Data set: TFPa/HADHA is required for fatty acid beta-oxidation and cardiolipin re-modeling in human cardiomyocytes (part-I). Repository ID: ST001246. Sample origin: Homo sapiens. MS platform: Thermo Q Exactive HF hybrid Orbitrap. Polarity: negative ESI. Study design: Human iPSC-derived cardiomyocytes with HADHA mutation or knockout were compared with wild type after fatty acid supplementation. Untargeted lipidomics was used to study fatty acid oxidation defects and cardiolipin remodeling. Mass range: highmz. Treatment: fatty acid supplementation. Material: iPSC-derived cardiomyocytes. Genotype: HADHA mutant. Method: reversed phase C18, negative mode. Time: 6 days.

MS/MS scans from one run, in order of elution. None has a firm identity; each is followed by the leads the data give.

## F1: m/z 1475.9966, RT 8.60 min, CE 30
78.958 / 31
96.968 / 5
152.995 / 45 C3H6O5P-
279.233 / 100 C18H31O2-
281.249 / 22
304.262 / 2
305.248 / 17 C20H33O2-
307.265 / 9 C20H35O2-
415.225 / 16 C21H36O6P-
433.236 / 7
695.467 / 5
697.488 / 8
721.481 / 7
723.504 / 6
Assignment: A weak lead: CL 74:8, C83H146O17P2, [M-H]-. This scan alone may not settle the call.

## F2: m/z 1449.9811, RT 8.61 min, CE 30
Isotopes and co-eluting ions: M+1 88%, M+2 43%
78.958 / 27
152.995 / 40
253.216 / 3
279.233 / 100 C18H31O2-
279.268 / 3
281.249 / 24
304.258 / 9
313.269 / 2
415.226 / 13
433.235 / 3
695.466 / 11
697.486 / 11
1017.085 / 2
1148.766 / 2
1449.975 / 4 C81H143O17P2- precursor
Assignment: Best ion formula, uncertain: C81H143O17P2-. This scan alone may not settle the call.

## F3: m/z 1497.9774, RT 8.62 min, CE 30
74.030 / 3
78.958 / 17
152.995 / 29
170.927 / 3
254.945 / 5 C3H6NaO8P2-
279.233 / 100 C18H31O2-
281.250 / 26
304.257 / 13
305.249 / 19 C20H33O2-
307.263 / 4
415.227 / 7
1497.965 / 7 C83H144NaO17P2- precursor
Assignment: A weak lead: CL 74:8, C83H146O17P2, [M+Na-2H]-. Another ion of the same compound would help confirm this.

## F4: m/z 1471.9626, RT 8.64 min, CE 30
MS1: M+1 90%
83.007 / 10
152.994 / 15 CH7NaO5P-
197.852 / 11
279.233 / 100 C18H31O2-
281.247 / 21
304.254 / 62
381.965 / 10
888.758 / 10
1471.958 / 15 C81H142NaO17P2- precursor
Assignment: Best ion formula, uncertain: C81H142NaO17P2-. Another ion of the same compound would help confirm this.

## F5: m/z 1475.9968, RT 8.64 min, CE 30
78.958 / 36
152.995 / 50
253.217 / 3
279.233 / 100 C18H31O2-
281.249 / 22
304.230 / 5
304.270 / 3
305.250 / 19
307.265 / 8 C20H35O2-
415.227 / 17
433.235 / 3
695.465 / 3
697.486 / 8
721.479 / 8
1475.995 / 8 C83H145O17P2- precursor
Assignment: A weak lead: CL 74:8, C83H146O17P2, [M-H]-. This scan alone may not settle the call.

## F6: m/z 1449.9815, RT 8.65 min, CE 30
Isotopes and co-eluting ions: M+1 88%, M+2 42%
72.901 / 3
78.958 / 37
152.995 / 35
253.217 / 6 C16H29O2-
279.233 / 100 C18H31O2-
279.265 / 6
281.249 / 19
304.224 / 7
304.263 / 11
415.228 / 14 C28H31O3-
433.241 / 5
695.467 / 7
697.482 / 4
712.479 / 5
942.789 / 4
959.830 / 4
1030.397 / 4
1449.988 / 6 C81H143O17P2- precursor
Assignment: Best ion formula, uncertain: C81H143O17P2-. This scan alone may not settle the call.

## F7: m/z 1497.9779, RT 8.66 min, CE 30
78.958 / 9
152.995 / 38
221.010 / 10 C5H12NaO4P2-
279.234 / 100 C18H31O2-
281.247 / 17
296.999 / 9
304.257 / 46
305.248 / 12 C20H33O2-
1497.966 / 14 C83H144NaO17P2- precursor
Assignment: A weak lead: CL 74:8, C83H146O17P2, [M+Na-2H]-. Another ion of the same compound would help confirm this.

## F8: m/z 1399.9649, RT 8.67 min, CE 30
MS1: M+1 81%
77.096 / 16
78.958 / 35
152.995 / 85 C3H6O5P-
218.864 / 19
227.203 / 18
253.217 / 100 C16H29O2-
259.039 / 18 C10H12O6P-
279.232 / 34 C18H31O2-
281.249 / 90
304.244 / 85
671.469 / 27
1145.488 / 19
1255.360 / 19
1399.959 / 26 C77H141O17P2- precursor
Assignment: Best ion formula, uncertain: C77H141O17P2-. This scan alone may not settle the call.

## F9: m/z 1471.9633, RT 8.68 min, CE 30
152.994 / 18 CH7NaO5P-
194.146 / 13
196.947 / 14 CH3NaO8P-
279.232 / 100 C18H31O2-
281.249 / 22
304.228 / 25
304.262 / 20
411.833 / 13
510.680 / 14
874.755 / 13
1287.997 / 14
Assignment: Best ion formula, uncertain: C81H142NaO17P2-. Another ion of the same compound would help confirm this.

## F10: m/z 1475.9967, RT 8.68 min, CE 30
78.958 / 41
120.018 / 4
152.995 / 50 C3H6O5P-
212.902 / 4
253.216 / 8
279.201 / 6
279.233 / 100 C18H31O2-
281.249 / 30
304.224 / 8
304.265 / 11
305.248 / 18 C20H33O2-
415.226 / 18
485.788 / 4
585.241 / 4
712.300 / 4
721.479 / 8
723.507 / 5
960.677 / 4
1476.010 / 7 C83H145O17P2- precursor
Assignment: A weak lead: CL 74:8, C83H146O17P2, [M-H]-. This scan alone may not settle the call.

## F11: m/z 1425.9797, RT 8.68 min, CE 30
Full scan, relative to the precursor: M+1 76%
78.958 / 57
150.102 / 11
152.995 / 56 C3H6O5P-
253.218 / 89 C16H29O2-
279.233 / 87 C18H31O2-
281.248 / 100
304.239 / 37 C20H32O2-•
657.864 / 14
671.463 / 20
697.483 / 23
711.434 / 18
711.553 / 19
1194.883 / 14
1393.038 / 14
Assignment: Best ion formula, uncertain: C79H143O17P2-. Likely class: Glycerophospholipids.

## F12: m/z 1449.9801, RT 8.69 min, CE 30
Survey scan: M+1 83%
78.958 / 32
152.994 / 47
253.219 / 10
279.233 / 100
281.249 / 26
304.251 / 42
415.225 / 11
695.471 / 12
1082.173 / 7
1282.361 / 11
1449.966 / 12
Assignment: Best ion formula, uncertain: C81H143O17P2-. This scan alone may not settle the call.

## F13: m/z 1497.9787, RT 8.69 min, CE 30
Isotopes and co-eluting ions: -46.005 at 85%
80.037 / 14
152.994 / 16 CH7NaO5P-
279.232 / 100
281.249 / 19
304.230 / 47
Assignment: Best ion formula, uncertain: C83H144NaO17P2-. Another ion of the same compound would help confirm this.

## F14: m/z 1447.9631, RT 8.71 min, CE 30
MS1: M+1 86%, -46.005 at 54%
78.958 / 12
149.985 / 9
152.994 / 50
165.904 / 11
253.218 / 75 C16H29O2-
279.233 / 100 C18H31O2-
281.249 / 99
304.263 / 22
415.230 / 12
711.539 / 14
Assignment: Best ion formula, uncertain: C79H142NaO17P2-. Another ion of the same compound would help confirm this.

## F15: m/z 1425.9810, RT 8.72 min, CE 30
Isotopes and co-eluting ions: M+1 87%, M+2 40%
78.958 / 60
81.941 / 3
95.925 / 3
96.968 / 12
152.995 / 73 C3H6O5P-
174.958 / 3
253.217 / 89 C16H29O2-
279.233 / 92 C18H31O2-
281.248 / 100
304.254 / 16
389.208 / 20 C19H34O6P-
407.220 / 3
415.226 / 15
417.244 / 6 C28H33O3-
422.320 / 3
433.234 / 5 C21H38O7P-
463.427 / 3
671.467 / 30
697.479 / 18
712.673 / 4
1040.981 / 3
1163.802 / 3
1425.996 / 26 C79H143O17P2- precursor
Assignment: Best ion formula, uncertain: C79H143O17P2-. Likely class: Glycerophospholipids.
